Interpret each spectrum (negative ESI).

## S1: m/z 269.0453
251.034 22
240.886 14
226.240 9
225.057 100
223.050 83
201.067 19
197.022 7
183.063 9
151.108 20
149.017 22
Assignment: The ion is C15H9O5-. Retention 554 s. CE 35.

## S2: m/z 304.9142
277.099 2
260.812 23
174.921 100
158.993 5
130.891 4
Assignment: Likely inorganic or metal-containing ion. Retention 555 s. CE 35.

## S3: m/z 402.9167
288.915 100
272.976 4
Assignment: Likely inorganic or metal-containing ion. A better scan would help confirm this. Retention 557 s. CE 35.

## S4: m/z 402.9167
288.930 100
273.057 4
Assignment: Likely inorganic or metal-containing ion. A better scan would help confirm this. Retention 560 s. CE 35.

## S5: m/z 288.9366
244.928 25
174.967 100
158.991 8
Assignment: Likely inorganic or metal-containing ion. Retention 560 s. CE 35.

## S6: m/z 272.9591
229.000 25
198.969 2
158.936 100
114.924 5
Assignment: Likely inorganic or metal-containing ion. A better scan would help confirm this. Retention 560 s. CE 35.

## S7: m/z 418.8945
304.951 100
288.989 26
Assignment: Likely inorganic or metal-containing ion. A better scan would help confirm this. Retention 563 s. CE 35.

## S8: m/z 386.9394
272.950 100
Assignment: Likely inorganic or metal-containing ion. A better scan would help confirm this. Retention 565 s. CE 35.

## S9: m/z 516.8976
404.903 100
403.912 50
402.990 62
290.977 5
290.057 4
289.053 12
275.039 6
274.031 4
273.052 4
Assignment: Likely inorganic or metal-containing ion. A better scan would help confirm this. Retention 569 s. CE 35.

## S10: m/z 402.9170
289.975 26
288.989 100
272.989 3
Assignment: Likely inorganic or metal-containing ion. A better scan would help confirm this. Retention 570 s. CE 35.

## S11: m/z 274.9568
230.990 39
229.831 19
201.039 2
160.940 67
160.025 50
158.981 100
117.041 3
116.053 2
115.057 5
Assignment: Likely inorganic or metal-containing ion. A better scan would help confirm this. Retention 574 s. CE 35.

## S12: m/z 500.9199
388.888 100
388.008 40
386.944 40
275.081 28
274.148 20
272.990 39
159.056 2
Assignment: Likely inorganic or metal-containing ion. A better scan would help confirm this. Retention 576 s. CE 35.

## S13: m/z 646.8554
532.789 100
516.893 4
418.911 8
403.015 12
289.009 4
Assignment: Likely inorganic or metal-containing ion. Retention 577 s. CE 35.

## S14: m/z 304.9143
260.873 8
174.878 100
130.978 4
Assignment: Likely inorganic or metal-containing ion. Retention 579 s. CE 35.

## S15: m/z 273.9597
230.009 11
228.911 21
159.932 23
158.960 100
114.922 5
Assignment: Likely inorganic or metal-containing ion. Retention 580 s. CE 35.

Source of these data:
Listed for the study as a whole: Petroselinum crispum, blank sample
Mass spectrometer: LTQ-FT (Thermo Fisher Scientific)
This injection: cultivar: Paramount; organism: Petroselinum crispum; treatment: greenhouse grown, 34S labeled; tissue: shoot
Project: LC-MS analysis of parsley
Repository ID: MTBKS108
